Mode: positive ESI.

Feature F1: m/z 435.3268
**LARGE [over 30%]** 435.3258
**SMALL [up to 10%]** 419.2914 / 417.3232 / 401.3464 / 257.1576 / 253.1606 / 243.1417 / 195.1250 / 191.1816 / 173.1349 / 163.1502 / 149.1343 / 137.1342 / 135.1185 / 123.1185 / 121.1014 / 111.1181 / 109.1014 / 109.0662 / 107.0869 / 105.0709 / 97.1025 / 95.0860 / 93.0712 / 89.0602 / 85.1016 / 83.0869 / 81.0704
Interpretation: By mass alone: 109.1014 C8H13+, 95.0860 C7H11+, 89.0602 C4H9O2+, 85.1016 C6H13+, 81.0704 C6H9+. Possible markers: 89.0602 (polyethylene glycol unit). Eluted at 6.0 min.

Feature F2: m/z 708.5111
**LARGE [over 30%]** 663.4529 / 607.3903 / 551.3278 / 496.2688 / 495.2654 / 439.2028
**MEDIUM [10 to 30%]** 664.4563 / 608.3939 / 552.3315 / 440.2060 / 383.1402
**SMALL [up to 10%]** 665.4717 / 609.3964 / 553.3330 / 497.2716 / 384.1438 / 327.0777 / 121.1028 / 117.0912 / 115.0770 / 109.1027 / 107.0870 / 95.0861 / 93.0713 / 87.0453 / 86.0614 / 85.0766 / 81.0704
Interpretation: Precursor loses C2H7N to 663.4529. By mass alone: 117.0912 C6H13O2+. Eluted at 6.0 min.

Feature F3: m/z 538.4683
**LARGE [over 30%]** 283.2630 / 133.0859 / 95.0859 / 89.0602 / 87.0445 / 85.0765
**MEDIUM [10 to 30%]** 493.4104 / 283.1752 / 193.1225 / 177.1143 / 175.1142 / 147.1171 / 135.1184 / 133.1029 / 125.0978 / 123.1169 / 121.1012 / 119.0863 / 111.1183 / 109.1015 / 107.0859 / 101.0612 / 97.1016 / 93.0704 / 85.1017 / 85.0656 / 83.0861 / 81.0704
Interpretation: Ion C29H64NO7+, likely [M+NH4]+ of C29H60O7; structure open. This scan alone may not settle the call. Eluted at 5.9 min.
Peak assignments: 81.0704 C6H9+; 83.0861 C6H11+; 85.0656 C5H9O+; 85.1017 C6H13+; 87.0445 C4H7O2+; 93.0704 C7H9+; 95.0859 C7H11+; 97.1016 C7H13+; 107.0859 C8H11+; 109.1015 C8H13+; 119.0863 C9H11+; 123.1169 C9H15+; 147.1171 C11H15+; 193.1225 C12H17O2+; 283.1752 C12H27O7+; 283.2630 C18H35O2+; 493.4104 C27H57O7+ loss of C2H7N

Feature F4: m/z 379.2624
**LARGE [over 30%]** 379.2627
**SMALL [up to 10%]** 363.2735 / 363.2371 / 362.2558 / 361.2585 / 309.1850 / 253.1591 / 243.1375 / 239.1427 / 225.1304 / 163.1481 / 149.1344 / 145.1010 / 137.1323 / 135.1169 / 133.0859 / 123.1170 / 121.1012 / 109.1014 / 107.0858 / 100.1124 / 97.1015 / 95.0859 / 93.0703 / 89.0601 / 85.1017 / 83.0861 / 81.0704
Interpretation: By mass alone: 163.1481 C12H19+, 145.1010 C11H13+, 137.1323 C10H17+, 135.1169 C10H15+, 123.1170 C9H15+, 109.1014 C8H13+, 107.0858 C8H11+, 100.1124 C6H14N+, 97.1015 C7H13+, 95.0859 C7H11+, 93.0703 C7H9+, 89.0601 C4H9O2+, 85.1017 C6H13+, 83.0861 C6H11+, 81.0704 C6H9+. Possible markers: 89.0601 (polyethylene glycol unit). Eluted at 5.7 min.

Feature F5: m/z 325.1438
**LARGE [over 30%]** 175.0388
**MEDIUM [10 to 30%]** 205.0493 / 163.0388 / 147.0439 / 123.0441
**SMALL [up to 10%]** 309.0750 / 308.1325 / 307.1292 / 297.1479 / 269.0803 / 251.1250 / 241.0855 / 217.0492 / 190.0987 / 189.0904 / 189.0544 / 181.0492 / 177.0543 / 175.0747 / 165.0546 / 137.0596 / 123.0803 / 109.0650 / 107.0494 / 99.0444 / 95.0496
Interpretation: Best ion formula, uncertain: C20H21O4+. Eluted at 2.4 min.
Peak assignments: 123.0441 C7H7O2+; 147.0439 C9H7O2+; 163.0388 C9H7O3+; 175.0388 C10H7O3+; 177.0543 C10H9O3+; 181.0492 C9H9O4+; 189.0544 C11H9O3+; 205.0493 C11H9O4+; 217.0492 C12H9O4+; 241.0855 C15H13O3+ loss of C5H8O; 297.1479 C19H21O3+ loss of CO

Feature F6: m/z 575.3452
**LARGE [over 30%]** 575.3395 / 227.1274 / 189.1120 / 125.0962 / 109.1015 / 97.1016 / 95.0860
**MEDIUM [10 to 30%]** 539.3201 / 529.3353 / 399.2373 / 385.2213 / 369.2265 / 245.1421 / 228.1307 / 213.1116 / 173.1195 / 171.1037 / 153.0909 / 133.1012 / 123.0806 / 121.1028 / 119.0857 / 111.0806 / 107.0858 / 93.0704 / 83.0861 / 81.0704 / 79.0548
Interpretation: By mass alone: 119.0857 C9H11+, 111.0806 C7H11O+, 109.1015 C8H13+, 107.0858 C8H11+, 97.1016 C7H13+, 95.0860 C7H11+, 93.0704 C7H9+, 83.0861 C6H11+, 81.0704 C6H9+, 79.0548 C6H7+. Eluted at 5.2 min.

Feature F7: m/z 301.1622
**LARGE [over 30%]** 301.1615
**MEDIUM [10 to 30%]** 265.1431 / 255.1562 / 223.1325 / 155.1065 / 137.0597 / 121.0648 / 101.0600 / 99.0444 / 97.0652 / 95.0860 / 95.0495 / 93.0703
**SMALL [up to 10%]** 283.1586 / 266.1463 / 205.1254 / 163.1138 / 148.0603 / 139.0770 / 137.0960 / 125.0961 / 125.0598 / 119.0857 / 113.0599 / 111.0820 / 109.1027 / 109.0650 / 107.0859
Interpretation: Precursor loses CH2O2 to 255.1562. By mass alone: 137.0960 C9H13O+, 121.0648 C8H9O+, 119.0857 C9H11+, 109.0650 C7H9O+, 107.0859 C8H11+, 101.0600 C5H9O2+, 99.0444 C5H7O2+, 97.0652 C6H9O+, 95.0860 C7H11+, 95.0495 C6H7O+, 93.0703 C7H9+. Ranked ion formulas (unconfirmed): C13H26NaO6+, score 0.10. Eluted at 3.1 min.

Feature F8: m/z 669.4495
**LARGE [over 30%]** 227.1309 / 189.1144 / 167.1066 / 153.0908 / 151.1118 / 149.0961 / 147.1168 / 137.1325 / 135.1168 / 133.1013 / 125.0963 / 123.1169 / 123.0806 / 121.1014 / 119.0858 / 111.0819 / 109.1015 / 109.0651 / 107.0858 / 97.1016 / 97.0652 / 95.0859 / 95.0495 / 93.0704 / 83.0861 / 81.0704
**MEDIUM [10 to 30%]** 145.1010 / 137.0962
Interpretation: By mass alone: 151.1118 C10H15O+, 147.1168 C11H15+, 145.1010 C11H13+, 137.1325 C10H17+, 137.0962 C9H13O+, 135.1168 C10H15+, 123.1169 C9H15+, 119.0858 C9H11+, 109.1015 C8H13+, 109.0651 C7H9O+, 107.0858 C8H11+, 97.1016 C7H13+, 97.0652 C6H9O+, 95.0859 C7H11+, 95.0495 C6H7O+, 93.0704 C7H9+, 83.0861 C6H11+, 81.0704 C6H9+. Eluted at 5.6 min.

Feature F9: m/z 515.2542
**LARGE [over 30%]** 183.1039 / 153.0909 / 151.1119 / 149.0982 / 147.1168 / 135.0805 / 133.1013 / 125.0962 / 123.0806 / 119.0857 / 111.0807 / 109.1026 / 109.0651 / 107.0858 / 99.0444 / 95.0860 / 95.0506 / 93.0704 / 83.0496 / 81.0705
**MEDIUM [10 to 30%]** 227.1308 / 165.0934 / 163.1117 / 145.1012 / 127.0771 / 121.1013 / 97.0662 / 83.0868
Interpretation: By mass alone: 163.1117 C11H15O+, 151.1119 C10H15O+, 147.1168 C11H15+, 145.1012 C11H13+, 119.0857 C9H11+, 111.0807 C7H11O+, 109.0651 C7H9O+, 107.0858 C8H11+, 99.0444 C5H7O2+, 95.0860 C7H11+, 93.0704 C7H9+, 83.0496 C5H7O+, 81.0705 C6H9+. Ranked ion formulas (unconfirmed): C31H35N2O5+, score 0.09. Eluted at 4.3 min.

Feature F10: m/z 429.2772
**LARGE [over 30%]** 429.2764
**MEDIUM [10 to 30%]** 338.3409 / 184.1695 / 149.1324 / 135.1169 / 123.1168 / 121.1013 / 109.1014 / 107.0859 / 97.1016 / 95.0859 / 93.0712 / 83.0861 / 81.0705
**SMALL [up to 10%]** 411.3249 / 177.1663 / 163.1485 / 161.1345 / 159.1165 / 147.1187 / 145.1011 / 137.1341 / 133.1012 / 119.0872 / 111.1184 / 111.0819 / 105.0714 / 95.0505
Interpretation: By mass alone: 163.1485 C12H19+, 159.1165 C12H15+, 149.1324 C11H17+, 145.1011 C11H13+, 135.1169 C10H15+, 123.1168 C9H15+, 109.1014 C8H13+, 107.0859 C8H11+, 97.1016 C7H13+, 95.0859 C7H11+, 81.0705 C6H9+. Ranked ion formulas (unconfirmed): C22H41N2O4S+, score 0.10. Eluted at 5.9 min.

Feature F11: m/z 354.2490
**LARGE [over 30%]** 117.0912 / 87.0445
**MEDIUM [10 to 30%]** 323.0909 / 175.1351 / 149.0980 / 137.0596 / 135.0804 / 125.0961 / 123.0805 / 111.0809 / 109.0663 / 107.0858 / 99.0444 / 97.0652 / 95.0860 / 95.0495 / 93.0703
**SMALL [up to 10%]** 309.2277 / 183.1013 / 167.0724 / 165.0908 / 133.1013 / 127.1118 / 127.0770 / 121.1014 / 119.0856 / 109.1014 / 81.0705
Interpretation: By mass alone: 127.1118 C8H15O+, 119.0856 C9H11+, 117.0912 C6H13O2+, 111.0809 C7H11O+, 109.1014 C8H13+, 107.0858 C8H11+, 99.0444 C5H7O2+, 97.0652 C6H9O+, 95.0860 C7H11+, 95.0495 C6H7O+, 93.0703 C7H9+, 87.0445 C4H7O2+, 81.0705 C6H9+. Ranked ion formulas (unconfirmed): C16H36NO7+, score 0.47. Eluted at 3.5 min.

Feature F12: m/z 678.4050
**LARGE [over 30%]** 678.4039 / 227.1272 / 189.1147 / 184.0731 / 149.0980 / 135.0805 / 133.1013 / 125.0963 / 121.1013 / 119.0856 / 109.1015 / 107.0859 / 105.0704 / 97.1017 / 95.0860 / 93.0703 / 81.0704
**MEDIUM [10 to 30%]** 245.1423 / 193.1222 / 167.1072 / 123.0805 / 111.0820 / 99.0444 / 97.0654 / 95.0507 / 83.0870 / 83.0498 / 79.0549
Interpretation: By mass alone: 167.1072 C10H15O2+, 119.0856 C9H11+, 109.1015 C8H13+, 107.0859 C8H11+, 105.0704 C8H9+, 99.0444 C5H7O2+, 97.1017 C7H13+, 95.0860 C7H11+, 93.0703 C7H9+, 81.0704 C6H9+. Eluted at 4.7 min.

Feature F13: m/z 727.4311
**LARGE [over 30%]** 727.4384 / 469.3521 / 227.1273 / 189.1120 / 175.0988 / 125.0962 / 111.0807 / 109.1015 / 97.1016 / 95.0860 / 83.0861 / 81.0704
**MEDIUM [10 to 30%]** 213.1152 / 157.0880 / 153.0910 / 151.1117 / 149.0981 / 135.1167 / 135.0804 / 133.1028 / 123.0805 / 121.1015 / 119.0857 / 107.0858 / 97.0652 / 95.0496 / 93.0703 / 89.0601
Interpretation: By mass alone: 151.1117 C10H15O+, 135.1167 C10H15+, 119.0857 C9H11+, 111.0807 C7H11O+, 109.1015 C8H13+, 107.0858 C8H11+, 97.1016 C7H13+, 97.0652 C6H9O+, 95.0860 C7H11+, 95.0496 C6H7O+, 93.0703 C7H9+, 89.0601 C4H9O2+, 83.0861 C6H11+, 81.0704 C6H9+. Possible markers: 89.0601 (polyethylene glycol unit). Eluted at 5.3 min.

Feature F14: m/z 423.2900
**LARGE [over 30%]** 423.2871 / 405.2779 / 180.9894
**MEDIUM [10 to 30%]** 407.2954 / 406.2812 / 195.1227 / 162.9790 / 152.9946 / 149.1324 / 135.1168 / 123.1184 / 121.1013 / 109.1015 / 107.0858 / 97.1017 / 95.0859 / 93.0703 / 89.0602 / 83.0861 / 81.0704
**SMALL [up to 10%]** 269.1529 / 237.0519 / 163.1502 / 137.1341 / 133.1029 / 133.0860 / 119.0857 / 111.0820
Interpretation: By mass alone: 149.1324 C11H17+, 135.1168 C10H15+, 119.0857 C9H11+, 109.1015 C8H13+, 107.0858 C8H11+, 97.1017 C7H13+, 95.0859 C7H11+, 93.0703 C7H9+, 89.0602 C4H9O2+, 83.0861 C6H11+, 81.0704 C6H9+. Possible markers: 89.0602 (polyethylene glycol unit). Eluted at 5.8 min.

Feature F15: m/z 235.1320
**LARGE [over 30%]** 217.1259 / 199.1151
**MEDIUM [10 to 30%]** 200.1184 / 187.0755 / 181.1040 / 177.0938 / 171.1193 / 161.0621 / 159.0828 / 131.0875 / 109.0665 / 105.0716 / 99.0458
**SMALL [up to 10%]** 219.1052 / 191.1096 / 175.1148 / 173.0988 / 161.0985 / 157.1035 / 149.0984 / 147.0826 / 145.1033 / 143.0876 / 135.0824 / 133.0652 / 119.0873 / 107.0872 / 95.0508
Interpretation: Best ion formula, uncertain: C14H19O3+. This scan alone may not settle the call. Much of the strong signal is not assigned to this ion. Eluted at 2.2 min.

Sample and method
Listed for the study as a whole: Homo sapiens, environmental samples
MS platform: Orbitrap (Q-Exactive)
Preparation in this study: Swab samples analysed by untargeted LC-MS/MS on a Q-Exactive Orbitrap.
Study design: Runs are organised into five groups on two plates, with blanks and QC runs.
Sample: material: swab
MassIVE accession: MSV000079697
